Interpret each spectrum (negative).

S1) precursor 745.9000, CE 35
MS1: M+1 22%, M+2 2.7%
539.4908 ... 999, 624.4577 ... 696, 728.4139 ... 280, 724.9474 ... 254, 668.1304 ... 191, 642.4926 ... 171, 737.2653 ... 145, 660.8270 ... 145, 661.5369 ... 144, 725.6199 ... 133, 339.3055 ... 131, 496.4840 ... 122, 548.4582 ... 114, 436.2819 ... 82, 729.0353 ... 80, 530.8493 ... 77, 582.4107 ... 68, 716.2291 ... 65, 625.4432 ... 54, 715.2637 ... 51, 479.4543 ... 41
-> Likely multiply charged ion. Another ion of the same compound would help confirm this. RT = 42.0 min

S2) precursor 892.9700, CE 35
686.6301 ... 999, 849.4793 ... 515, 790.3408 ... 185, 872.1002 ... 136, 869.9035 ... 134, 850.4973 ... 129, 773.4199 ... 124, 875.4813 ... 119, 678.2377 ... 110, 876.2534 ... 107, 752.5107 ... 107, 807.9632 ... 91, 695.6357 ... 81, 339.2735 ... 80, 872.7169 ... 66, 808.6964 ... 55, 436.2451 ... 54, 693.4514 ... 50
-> Likely multiply charged ion. Another ion of the same compound would help confirm this. The spectrum may be mixed. RT = 49.7 min

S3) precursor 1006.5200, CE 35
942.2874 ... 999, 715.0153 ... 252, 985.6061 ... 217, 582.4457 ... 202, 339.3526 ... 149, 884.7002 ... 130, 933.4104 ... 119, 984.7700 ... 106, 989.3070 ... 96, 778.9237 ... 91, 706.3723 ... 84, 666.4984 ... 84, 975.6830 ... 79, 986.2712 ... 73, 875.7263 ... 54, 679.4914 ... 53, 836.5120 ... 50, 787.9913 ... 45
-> Likely multiply charged ion. Another ion of the same compound would help confirm this. The spectrum may be mixed. RT = 56.4 min

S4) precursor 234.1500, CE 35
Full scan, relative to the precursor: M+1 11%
130.0667 ... 999 "C9H8N-"
-> Tentative composition C14H20NO2-. RT = 61.1 min

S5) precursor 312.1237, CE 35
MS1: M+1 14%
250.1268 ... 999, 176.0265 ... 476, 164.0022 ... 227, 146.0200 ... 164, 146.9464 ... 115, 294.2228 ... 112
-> Tentative composition C18H18NO4-. Much of the strong signal is not assigned to this ion. RT = 63.3 min

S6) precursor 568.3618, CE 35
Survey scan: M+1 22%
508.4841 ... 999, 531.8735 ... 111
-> Tentative composition C27H55NO9P-. Much of the strong signal is not assigned to this ion. RT = 63.7 min

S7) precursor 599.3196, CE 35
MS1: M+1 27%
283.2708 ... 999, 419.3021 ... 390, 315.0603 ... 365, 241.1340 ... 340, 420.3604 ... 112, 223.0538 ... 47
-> Tentative composition C27H52O12P-. Much of the strong signal is not assigned to this ion. RT = 64.3 min

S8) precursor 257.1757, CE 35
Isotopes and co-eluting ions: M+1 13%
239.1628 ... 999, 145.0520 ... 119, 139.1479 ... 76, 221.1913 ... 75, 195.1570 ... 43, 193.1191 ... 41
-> Tentative composition C14H25O4-. RT = 64.4 min

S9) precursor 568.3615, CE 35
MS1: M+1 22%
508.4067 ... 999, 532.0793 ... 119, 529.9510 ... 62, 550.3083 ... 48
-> Tentative composition C27H55NO9P-. Much of the strong signal is not assigned to this ion. RT = 64.6 min

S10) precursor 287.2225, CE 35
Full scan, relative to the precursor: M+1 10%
269.2134 ... 999 "C16H29O3- (loss of H2O)", 227.2539 ... 87, 239.1608 ... 56, 251.0867 ... 43
-> Tentative composition C16H31O4-. RT = 66.4 min

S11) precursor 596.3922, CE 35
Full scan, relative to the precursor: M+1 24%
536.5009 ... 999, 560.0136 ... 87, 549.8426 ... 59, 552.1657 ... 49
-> Tentative composition C29H59NO9P-. Much of the strong signal is not assigned to this ion. RT = 66.7 min

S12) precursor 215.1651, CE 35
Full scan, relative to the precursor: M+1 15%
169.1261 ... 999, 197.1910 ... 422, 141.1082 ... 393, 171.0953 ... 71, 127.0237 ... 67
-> Tentative composition C12H23O3-. A better scan would help confirm this. Much of the strong signal is not assigned to this ion. RT = 71.9 min

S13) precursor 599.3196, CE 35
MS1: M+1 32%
283.2606 ... 999, 315.0894 ... 388 "C17H15O6-", 419.3675 ... 385, 241.0656 ... 314, 284.2720 ... 124, 420.4160 ... 116, 581.9646 ... 81, 333.1932 ... 51 "C16H29O7-", 564.2190 ... 48
-> Tentative composition C27H52O12P-. RT = 72.2 min

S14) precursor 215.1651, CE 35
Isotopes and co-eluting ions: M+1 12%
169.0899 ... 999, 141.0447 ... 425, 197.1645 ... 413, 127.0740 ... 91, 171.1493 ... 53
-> Tentative composition C12H23O3-. Much of the strong signal is not assigned to this ion. RT = 72.2 min

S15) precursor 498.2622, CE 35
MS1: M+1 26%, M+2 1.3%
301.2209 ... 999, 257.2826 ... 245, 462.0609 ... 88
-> Tentative composition C25H41NO7P-. RT = 74.4 min

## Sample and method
Listed for the study as a whole: food metagenome, blank sample
Mass spectrometer: LTQ-FT (Thermo Fisher Scientific)
This injection: organism: food metagenome; food: Cheese (Parmesan)
Title: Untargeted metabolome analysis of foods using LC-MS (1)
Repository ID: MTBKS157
